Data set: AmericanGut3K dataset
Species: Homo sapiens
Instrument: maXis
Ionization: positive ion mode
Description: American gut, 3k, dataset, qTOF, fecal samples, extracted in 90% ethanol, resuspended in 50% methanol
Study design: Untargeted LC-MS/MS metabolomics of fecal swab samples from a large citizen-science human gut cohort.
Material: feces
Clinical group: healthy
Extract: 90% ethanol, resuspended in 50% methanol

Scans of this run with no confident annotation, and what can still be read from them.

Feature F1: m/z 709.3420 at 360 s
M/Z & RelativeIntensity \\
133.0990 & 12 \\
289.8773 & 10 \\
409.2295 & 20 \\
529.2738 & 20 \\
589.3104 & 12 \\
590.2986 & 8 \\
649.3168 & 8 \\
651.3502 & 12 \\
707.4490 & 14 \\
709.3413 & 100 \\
Best ion formula, uncertain: C34H54NaO14+. A better scan would help confirm this.

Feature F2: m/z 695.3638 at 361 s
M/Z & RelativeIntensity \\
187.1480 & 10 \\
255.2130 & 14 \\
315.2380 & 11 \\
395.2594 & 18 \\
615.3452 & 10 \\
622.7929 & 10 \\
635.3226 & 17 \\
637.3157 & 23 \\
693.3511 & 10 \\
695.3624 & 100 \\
Best ion formula, uncertain: C36H55O13+. A better scan would help confirm this.

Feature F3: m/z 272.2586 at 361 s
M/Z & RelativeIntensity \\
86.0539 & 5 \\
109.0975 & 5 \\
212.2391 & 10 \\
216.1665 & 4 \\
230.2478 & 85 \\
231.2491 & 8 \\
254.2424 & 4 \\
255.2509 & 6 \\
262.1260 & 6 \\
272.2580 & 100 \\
Ion formula C16H34NO2+; adduct and structure open. A better scan would help confirm this. Confidence 0.98.
Peaks: 230.2478 C14H32NO+; 272.2580 C16H34NO2+ (precursor)
Possible structures for C16H30O2 [M+NH4]+ (probability): Dodecyl methacrylate, C=C(C)C(=O)OCCCCCCCCCCCC: 16%; none of these: 84%

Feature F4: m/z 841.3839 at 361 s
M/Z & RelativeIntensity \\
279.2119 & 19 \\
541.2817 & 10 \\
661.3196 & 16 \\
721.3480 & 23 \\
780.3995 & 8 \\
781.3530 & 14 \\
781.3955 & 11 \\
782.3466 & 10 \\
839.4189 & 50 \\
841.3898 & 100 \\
Best ion formula, uncertain: C41H54N8NaO10+. A better scan would help confirm this. Confidence 0.78.
Peaks: 781.3530 C40H50N6NaO9+; 841.3898 C41H54N8NaO10+ (precursor)

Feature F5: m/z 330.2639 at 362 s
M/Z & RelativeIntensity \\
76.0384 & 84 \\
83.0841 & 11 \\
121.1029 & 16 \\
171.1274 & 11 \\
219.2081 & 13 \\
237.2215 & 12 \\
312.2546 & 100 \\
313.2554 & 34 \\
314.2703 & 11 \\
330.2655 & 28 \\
[M+H]+ of C18H35NO4; a weak lead is 3-hydroxyhexadecanoyl glycine, CCCCCCCCCCCCCC(O)CC(=O)NCC(=O)O or something close to it. A better scan would help confirm this. Confidence 0.54.
Peaks: 76.0384 C2H6NO2+; 237.2215 C16H29O+; 312.2546 C18H34NO3+; 330.2655 C18H36NO4+ (precursor)
Possible structures for C18H35NO4 [M+H]+ (probability): 3-hydroxyhexadecanoyl glycine, CCCCCCCCCCCCCC(O)CC(=O)NCC(=O)O: 19%; none of these: 81%

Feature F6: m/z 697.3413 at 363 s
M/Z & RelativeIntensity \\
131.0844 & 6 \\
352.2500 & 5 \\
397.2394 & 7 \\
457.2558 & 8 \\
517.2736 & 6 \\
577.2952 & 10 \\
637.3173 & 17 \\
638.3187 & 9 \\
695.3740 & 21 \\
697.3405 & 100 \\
Best ion formula, uncertain: C33H54NaO14+. A better scan would help confirm this. Confidence 0.81.
Peaks: 131.0844 C10H11+; 457.2558 C25H38NaO6+; 517.2736 C27H42NaO8+; 577.2952 C29H46NaO10+; 637.3173 C31H50NaO12+; 697.3405 C33H54NaO14+ (precursor)

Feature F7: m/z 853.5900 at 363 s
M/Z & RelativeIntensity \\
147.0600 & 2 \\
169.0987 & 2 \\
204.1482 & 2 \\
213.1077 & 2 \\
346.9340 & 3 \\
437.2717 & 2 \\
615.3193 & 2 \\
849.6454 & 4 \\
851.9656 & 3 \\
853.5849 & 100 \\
Best ion formula, uncertain: C42H86NaO15+. Another ion of the same compound would help confirm this.

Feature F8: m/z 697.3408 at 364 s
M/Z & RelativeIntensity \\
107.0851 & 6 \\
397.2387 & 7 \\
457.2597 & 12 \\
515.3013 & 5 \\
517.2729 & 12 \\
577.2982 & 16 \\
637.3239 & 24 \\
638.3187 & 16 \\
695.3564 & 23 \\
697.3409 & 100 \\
Best ion formula, uncertain: C33H54NaO14+. A better scan would help confirm this.

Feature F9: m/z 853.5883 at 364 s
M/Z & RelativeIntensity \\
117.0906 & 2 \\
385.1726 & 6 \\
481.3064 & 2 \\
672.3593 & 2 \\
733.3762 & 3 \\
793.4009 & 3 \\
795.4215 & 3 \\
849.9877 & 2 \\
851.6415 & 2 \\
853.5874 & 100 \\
Best ion formula, uncertain: C42H86NaO15+. Another ion of the same compound would help confirm this.

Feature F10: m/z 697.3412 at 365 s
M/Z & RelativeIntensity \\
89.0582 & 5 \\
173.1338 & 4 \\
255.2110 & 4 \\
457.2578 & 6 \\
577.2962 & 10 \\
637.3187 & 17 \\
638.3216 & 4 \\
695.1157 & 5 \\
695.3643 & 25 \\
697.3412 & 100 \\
Best ion formula, uncertain: C33H54NaO14+. A better scan would help confirm this.

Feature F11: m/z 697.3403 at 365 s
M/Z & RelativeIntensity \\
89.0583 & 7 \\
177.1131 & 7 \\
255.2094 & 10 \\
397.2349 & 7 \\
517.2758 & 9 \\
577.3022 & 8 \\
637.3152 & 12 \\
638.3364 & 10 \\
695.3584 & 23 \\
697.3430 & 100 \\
Best ion formula, uncertain: C33H54NaO14+. A better scan would help confirm this.

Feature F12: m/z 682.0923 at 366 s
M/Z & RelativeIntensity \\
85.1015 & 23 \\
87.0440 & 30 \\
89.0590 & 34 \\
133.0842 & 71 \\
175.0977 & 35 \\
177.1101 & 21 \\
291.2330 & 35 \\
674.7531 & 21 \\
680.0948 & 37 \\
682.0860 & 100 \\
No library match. No confident formula. Small ions: 89.0590 C4H9O2+, 87.0440 C4H7O2+, 85.1015 C6H13+.

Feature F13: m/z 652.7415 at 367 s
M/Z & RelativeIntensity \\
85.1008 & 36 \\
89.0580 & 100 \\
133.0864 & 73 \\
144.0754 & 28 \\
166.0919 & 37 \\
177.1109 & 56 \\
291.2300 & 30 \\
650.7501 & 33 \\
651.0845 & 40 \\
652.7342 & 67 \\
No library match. No confident formula. Small ions: 144.0754 C5H10N3O2+, 133.0864 C6H13O3+, 85.1008 C6H13+.

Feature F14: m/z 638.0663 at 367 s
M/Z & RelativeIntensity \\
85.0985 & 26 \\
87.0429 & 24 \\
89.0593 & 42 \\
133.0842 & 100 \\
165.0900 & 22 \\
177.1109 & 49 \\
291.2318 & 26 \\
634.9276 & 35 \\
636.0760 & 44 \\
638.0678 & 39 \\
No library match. No confident formula. Small ions: 89.0593 C4H9O2+, 87.0429 C4H7O2+.

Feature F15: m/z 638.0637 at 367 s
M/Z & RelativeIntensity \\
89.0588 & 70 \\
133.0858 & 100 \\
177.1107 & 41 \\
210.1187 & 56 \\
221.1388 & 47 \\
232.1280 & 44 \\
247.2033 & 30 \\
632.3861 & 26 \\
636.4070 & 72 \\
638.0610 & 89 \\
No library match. No confident formula. Small ions: 89.0588 C4H9O2+.

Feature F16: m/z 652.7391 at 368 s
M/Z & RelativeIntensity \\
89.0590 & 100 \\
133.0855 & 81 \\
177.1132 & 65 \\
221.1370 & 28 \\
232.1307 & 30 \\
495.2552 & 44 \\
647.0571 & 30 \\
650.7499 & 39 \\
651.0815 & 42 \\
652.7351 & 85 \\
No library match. No confident formula. Small ions: 89.0590 C4H9O2+.

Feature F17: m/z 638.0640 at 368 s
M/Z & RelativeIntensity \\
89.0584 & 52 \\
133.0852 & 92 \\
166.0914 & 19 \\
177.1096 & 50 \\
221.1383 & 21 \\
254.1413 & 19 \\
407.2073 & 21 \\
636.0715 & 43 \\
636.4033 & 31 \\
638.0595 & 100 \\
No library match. No confident formula.

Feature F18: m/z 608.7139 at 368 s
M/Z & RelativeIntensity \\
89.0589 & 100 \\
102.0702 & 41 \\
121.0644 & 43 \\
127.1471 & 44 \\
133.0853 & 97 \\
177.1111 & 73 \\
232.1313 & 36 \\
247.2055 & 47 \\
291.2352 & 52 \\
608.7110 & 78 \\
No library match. No confident formula. Small ions: 127.1471 C9H19+, 89.0589 C4H9O2+.

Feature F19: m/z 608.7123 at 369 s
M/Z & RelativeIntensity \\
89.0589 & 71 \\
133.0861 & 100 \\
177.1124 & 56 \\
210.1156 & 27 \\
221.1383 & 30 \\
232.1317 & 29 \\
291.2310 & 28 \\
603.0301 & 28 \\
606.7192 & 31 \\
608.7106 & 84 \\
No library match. No confident formula. Small ions: 133.0861 C6H13O3+, 89.0589 C4H9O2+.

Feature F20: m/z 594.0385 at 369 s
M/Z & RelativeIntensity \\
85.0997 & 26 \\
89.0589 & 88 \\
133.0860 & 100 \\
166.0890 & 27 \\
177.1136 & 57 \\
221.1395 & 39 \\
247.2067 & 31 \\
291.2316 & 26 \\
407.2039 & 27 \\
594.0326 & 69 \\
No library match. No confident formula. Small ions: 133.0860 C6H13O3+, 89.0589 C4H9O2+.

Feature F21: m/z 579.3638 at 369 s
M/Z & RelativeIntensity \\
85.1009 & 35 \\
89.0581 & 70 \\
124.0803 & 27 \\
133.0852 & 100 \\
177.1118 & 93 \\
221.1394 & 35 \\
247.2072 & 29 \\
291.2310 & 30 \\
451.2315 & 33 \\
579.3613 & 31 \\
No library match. No confident formula. Small ions: 85.1009 C6H13+.

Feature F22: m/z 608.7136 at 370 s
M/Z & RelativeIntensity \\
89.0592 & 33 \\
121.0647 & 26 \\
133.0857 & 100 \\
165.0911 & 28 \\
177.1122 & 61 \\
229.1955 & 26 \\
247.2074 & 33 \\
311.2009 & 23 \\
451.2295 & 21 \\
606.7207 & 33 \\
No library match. No confident formula. Small ions: 89.0592 C4H9O2+.

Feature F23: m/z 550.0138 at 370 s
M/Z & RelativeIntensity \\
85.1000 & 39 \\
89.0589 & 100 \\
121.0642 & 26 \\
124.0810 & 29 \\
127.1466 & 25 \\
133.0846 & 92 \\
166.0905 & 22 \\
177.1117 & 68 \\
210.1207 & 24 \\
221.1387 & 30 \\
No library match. No confident formula. Small ions: 89.0589 C4H9O2+, 85.1000 C6H13+.

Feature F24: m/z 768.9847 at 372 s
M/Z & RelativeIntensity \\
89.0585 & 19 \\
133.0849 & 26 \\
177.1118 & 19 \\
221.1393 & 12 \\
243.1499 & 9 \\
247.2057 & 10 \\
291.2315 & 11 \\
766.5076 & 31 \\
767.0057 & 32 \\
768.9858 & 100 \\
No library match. No confident formula. Small ions: 89.0585 C4H9O2+.

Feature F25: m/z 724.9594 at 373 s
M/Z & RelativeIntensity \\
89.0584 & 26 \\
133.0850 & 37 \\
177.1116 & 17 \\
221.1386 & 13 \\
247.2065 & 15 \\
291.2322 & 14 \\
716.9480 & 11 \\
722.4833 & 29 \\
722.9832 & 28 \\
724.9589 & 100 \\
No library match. No confident formula.

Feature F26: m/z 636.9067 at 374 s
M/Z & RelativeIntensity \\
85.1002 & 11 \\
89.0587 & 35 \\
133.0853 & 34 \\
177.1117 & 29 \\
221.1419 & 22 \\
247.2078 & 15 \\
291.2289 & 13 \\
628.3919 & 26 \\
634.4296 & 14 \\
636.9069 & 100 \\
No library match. No confident formula. Small ions: 89.0587 C4H9O2+, 85.1002 C6H13+.

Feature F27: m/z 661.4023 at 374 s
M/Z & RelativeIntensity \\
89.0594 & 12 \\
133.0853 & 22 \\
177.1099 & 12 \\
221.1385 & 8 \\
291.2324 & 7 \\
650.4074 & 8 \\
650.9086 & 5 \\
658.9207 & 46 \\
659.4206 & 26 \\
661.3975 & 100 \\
Best ion formula, uncertain: C30H61O15+.

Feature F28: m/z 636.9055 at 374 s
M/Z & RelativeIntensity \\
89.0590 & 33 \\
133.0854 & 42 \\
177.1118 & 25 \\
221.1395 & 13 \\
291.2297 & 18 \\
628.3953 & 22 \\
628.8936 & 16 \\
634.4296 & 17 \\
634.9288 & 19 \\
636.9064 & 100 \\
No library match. No confident formula. Small ions: 89.0590 C4H9O2+.

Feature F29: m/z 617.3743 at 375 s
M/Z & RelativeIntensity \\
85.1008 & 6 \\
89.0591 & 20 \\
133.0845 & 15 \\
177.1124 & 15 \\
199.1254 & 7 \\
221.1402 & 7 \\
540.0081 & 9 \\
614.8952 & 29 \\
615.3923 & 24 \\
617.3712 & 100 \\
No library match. No confident formula. Small ions: 89.0591 C4H9O2+, 85.1008 C6H13+.

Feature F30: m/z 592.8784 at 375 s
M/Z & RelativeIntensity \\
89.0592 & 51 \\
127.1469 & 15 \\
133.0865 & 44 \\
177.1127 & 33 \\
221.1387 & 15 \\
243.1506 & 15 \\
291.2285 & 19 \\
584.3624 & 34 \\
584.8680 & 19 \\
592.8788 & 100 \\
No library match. No confident formula. Small ions: 133.0865 C6H13O3+, 127.1469 C9H19+, 89.0592 C4H9O2+.

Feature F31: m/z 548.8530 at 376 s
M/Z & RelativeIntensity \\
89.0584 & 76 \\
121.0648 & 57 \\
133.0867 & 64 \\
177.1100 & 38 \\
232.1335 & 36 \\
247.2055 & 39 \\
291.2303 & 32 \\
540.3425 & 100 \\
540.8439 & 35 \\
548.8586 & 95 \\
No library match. No confident formula. Small ions: 121.0648 C8H9O+.

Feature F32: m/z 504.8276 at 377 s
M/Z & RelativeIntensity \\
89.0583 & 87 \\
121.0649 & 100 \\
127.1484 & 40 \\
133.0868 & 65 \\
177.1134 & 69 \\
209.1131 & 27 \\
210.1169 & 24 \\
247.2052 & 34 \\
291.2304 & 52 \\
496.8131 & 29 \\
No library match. No confident formula. Small ions: 127.1484 C9H19+, 121.0649 C8H9O+.

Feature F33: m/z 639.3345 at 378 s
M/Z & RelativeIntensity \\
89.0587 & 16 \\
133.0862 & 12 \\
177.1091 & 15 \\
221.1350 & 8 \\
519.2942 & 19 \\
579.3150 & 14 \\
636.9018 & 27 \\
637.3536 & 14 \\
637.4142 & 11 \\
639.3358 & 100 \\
Best ion formula, uncertain: C31H52NaO12+. A better scan would help confirm this.

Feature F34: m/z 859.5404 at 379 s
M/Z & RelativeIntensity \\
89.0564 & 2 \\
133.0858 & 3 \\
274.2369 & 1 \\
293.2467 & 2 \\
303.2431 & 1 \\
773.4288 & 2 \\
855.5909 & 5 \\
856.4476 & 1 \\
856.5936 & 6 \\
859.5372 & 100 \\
Best ion formula, uncertain: C43H80NaO15+. A better scan would help confirm this.
